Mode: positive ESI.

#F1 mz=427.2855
95.0844:6 105.0716:5 107.0872:7 119.0868:6[C9H11+] 121.1021:5[C9H13+] 131.0869:6[C10H11+] 133.1001:5 145.1018:9[C11H13+] 147.1166:12[C11H15+] 149.0970:5[C10H13O+] 149.1345:8 159.1165:10[C12H15+] 161.1332:10[C12H17+] 175.1445:6 189.1660:8 201.1641:12[C15H21+] 205.1579:5 253.1952:7[C19H25+] 269.1953:4 337.2059:7 338.2046:5 355.2143:9 425.3342:5 427.2834:100[C27H39O4+ precursor]
Annotation: Best ion formula, uncertain: C27H39O4+. Estimated probability 0.87. It comes off at 6.9 min.

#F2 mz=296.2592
81.0706:5[C6H9+] 96.0449:4 107.0851:4 109.0521:6 110.0602:14[C6H8NO+] 123.0673:6 230.9290:4 232.9283:4 250.2521:16 251.2588:6 278.2496:100[C18H32NO+ (loss of H2O)] 279.2517:20
Annotation: Likely formula C18H33NO2 ([M+H]+, ion C18H34NO2+). Estimated probability 0.82. It comes off at 7.2 min.

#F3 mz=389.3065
81.0715:18 95.0865:15[C7H11+] 107.0854:37[C8H11+] 109.1007:19[C8H13+] 121.1016:22[C9H13+] 123.1162:15 133.1016:27[C10H13+] 135.1168:36[C10H15+] 145.1015:14[C11H13+] 147.1177:25[C11H15+] 149.1330:28[C11H17+] 159.1187:24 161.1337:22[C12H17+] 163.1495:25[C12H19+] 175.1472:16 177.1291:17 187.1508:12 201.1666:20 203.1423:14 203.1800:13[C15H23+] 215.1816:22 225.1661:12 235.1713:13 275.2030:13 321.2577:14[C24H33+ (loss of CH8O3)] 339.2725:17 371.2977:100 372.3026:16
Annotation: Ion formula C25H41O3+; adduct and structure open. This scan alone may not settle the call. Estimated probability 0.98. It comes off at 7.2 min.

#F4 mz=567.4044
95.0868:17[C7H11+] 109.1010:8[C8H13+] 121.1005:9[C9H13+] 133.1027:12 135.1171:14[C10H15+] 145.0482:14 147.1160:11 149.1340:9 159.1172:14[C12H15+] 161.1320:8[C12H17+] 163.1490:14[C12H19+] 173.1329:7[C13H17+] 175.1501:8 177.1643:19[C13H21+] 187.1486:10[C14H19+] 189.1635:19[C14H21+] 191.1811:14 193.1593:7[C13H21O+] 201.1653:38 203.1803:34[C15H23+] 215.1789:22 217.1958:15[C16H25+] 257.2276:8[C19H29+] 269.2281:11[C20H29+] 423.3626:100[C30H47O+] 424.3696:25[C30H48O+•] 545.3134:9 563.3269:7
Annotation: Best ion formula, uncertain: C36H55O5+. Estimated probability 0.88. It comes off at 8.0 min.
Structure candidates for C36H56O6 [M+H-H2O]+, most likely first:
  CC1=C(O)C(=O)CC(OC2CC(C)(C)CC3C4=CCC5C6(C)CCC(O)C(C)(CO)C6CCC5(C)C4(C)CCC23C)O1, p=0.14
  something else, p=0.86

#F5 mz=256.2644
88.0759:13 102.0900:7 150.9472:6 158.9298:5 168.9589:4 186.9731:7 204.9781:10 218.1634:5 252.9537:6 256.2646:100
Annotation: Likely formula C16H33NO ([M+H]+, ion C16H34NO+). It comes off at 8.0 min.

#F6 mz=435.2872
95.0861:6[C7H11+] 109.0994:8 113.0002:87[CH6O4P+] 121.1008:5[C9H13+] 123.1189:5 133.1073:4 135.1181:4 151.0767:10[C9H11O2+] 163.1479:5[C12H19+] 168.9971:4 169.0262:100[C4H10O5P+] 170.0303:5 189.1651:12[C14H21+] 191.1812:10 203.1813:17
Annotation: Likely formula C22H43O6P ([M+H]+, ion C22H44O6P+). This scan alone may not settle the call. Estimated probability 0.91. It comes off at 8.1 min.
Structure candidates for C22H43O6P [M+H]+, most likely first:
  CCCCCCCCC=CCCCCCCC=COCC(O)COP(=O)(O)OC (in silico), p=0.13
  something else, p=0.87

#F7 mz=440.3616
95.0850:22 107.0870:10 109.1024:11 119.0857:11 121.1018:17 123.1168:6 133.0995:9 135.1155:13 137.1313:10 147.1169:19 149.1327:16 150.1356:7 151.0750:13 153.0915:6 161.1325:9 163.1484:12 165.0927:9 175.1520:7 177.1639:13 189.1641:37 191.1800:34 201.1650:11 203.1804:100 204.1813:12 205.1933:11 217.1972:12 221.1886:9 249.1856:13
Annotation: Best ion formula, uncertain: C30H47O2+. The selected precursor is its M+1 isotope peak. Estimated probability 0.56. It comes off at 8.1 min.

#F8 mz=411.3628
95.0854:53[C7H11+] 107.0854:32[C8H11+] 109.1013:77[C8H13+] 112.9995:67 121.1019:45[C9H13+] 123.1168:49[C9H15+] 133.1015:54[C10H13+] 135.1166:58[C10H15+] 147.1176:49[C11H15+] 149.0970:44[C10H13O+] 149.1338:47[C11H17+] 159.1187:24 161.1324:73[C12H17+] 163.1485:26[C12H19+] 169.0265:41 175.1485:73[C13H19+] 177.1645:62[C13H21+] 187.1485:47[C14H19+] 189.1275:25[C13H17O+] 189.1621:68 191.1793:58[C14H23+] 201.1660:63 203.1785:100 215.1785:34 217.1939:30 317.1973:36 393.3506:35 411.3575:29
Annotation: Likely formula C29H46O ([M+H]+, ion C29H47O+). Estimated probability 0.82. It comes off at 8.3 min.
Structure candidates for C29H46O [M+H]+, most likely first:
  CC1(C)CCC2CCC3(C)C(=CCC4C5(C)CCC(=O)C(C)(C)C5CCC43C)C2C1, p=0.29
  CC1CCC2(C)CCC3(C)C(=CCC4C5(C)CCC(=O)C(C)C5CCC43C)C2C1C, p=0.03
  something else, p=0.68

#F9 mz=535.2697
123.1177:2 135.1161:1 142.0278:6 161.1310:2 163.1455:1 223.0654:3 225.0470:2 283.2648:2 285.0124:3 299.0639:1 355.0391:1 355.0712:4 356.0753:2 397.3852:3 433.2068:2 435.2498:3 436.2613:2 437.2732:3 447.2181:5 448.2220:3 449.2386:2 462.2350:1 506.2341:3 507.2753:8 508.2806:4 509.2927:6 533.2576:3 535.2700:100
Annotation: Likely siloxane background ion. This scan alone may not settle the call. Estimated probability 0.93. It comes off at 8.7 min.

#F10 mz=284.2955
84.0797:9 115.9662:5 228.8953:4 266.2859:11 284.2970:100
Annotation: Ion formula C18H38NO+; adduct and structure open. This scan alone may not settle the call. It comes off at 9.5 min.

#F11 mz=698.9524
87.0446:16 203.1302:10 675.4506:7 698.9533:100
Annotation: Likely siloxane background ion. This scan alone may not settle the call. Estimated probability 0.92. It comes off at 9.6 min.

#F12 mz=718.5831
87.0427:4 254.2476:11[C16H32NO+] 266.2838:13[C18H36N+] 282.2776:3 284.2950:30[C18H38NO+] 285.2997:6 302.3082:10 502.5022:4 520.5103:26[C34H66NO2+] 521.5068:7 538.5201:100[C34H68NO3+] 539.5225:38 540.5202:6 556.5289:49[C34H70NO4+] 557.5344:25 558.5418:4
Annotation: Probably HexCer 34:0;O3, C40H79NO9, as [M+H]+. Estimated probability 0.75. It comes off at 9.8 min.

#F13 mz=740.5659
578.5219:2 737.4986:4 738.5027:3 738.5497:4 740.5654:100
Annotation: Best ion formula, uncertain: C40H79NNaO9+. It comes off at 9.8 min.

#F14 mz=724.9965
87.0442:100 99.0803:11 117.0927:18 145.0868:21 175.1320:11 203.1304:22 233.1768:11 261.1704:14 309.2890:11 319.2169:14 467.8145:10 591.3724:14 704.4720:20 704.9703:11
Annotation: Low-mass fragments fit 145.0868 C7H13O3+, 87.0442 C4H7O2+. No formula scored well. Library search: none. It comes off at 9.8 min.

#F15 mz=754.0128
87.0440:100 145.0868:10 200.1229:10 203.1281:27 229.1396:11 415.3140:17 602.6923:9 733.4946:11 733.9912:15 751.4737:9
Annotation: Low-mass fragments fit 145.0868 C7H13O3+, 87.0440 C4H7O2+. No formula scored well. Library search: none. It comes off at 10.0 min.

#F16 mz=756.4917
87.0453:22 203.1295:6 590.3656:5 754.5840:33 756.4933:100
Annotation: Best ion formula, uncertain: C40H70NO12+. It comes off at 10.1 min.

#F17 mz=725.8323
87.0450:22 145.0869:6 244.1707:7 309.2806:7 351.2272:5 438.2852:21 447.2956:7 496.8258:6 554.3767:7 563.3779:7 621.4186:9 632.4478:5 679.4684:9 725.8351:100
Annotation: Low-mass fragments fit 145.0869 C7H13O3+, 87.0450 C4H7O2+. No formula scored well. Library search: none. It comes off at 10.1 min.

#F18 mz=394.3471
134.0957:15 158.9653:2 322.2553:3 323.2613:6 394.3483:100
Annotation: Ion formula C28H44N+; adduct and structure open. This scan alone may not settle the call. It comes off at 10.1 min.

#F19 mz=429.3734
90.9773:6 109.1009:3 135.0803:5[C9H11O+] 137.0966:4[C9H13O+] 149.0980:16 158.9656:4 163.1129:23[C11H15O+] 165.0918:100[C10H13O2+] 166.0939:9 175.1139:3 177.0923:23[C11H13O2+] 179.1093:4 184.8899:3 191.1069:16[C12H15O2+] 192.1129:3 201.1279:4[C14H17O+] 203.1419:3 205.1252:14 219.1379:11[C14H19O2+] 233.1531:5[C15H21O2+] 289.2153:4 401.3483:3 427.3054:11 429.3737:16[C29H49O2+ precursor]
Annotation: Likely formula C29H48O2 ([M+H]+, ion C29H49O2+). Estimated probability 0.72. It comes off at 10.4 min.
Structure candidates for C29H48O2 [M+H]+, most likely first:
  C=C(C)CCCC(C)CCCC(C)CCCC1(C)CCc2c(C)c(O)c(C)c(C)c2O1, p=0.30
  C=C(C)C(CCC(C)CCCC(C)C)CCC1(C)CCc2c(C)c(O)c(C)c(C)c2O1, p=0.03
  something else, p=0.67

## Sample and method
Organism: Mus musculus
MS platform: maXis
Preparation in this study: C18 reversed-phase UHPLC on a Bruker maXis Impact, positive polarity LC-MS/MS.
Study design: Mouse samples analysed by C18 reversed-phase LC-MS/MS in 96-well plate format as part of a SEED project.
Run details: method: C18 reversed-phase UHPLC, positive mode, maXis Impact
Study: SEED - select analysis files
Tags: SEED
